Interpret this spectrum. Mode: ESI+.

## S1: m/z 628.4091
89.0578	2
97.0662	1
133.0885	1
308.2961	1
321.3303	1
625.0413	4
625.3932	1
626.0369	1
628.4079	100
Tentative composition C30H62NO10S+. A better scan would help confirm this. Elutes at 8.9 min.

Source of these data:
Organism or sample type: Homo sapiens
MS platform: maXis
Study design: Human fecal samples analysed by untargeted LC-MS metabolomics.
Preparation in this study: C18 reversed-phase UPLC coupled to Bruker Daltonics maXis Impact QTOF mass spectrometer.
Method: C18 reversed-phase UPLC, Bruker maXis Impact QTOF
Material: feces
Project: ONR - Human- QTOF
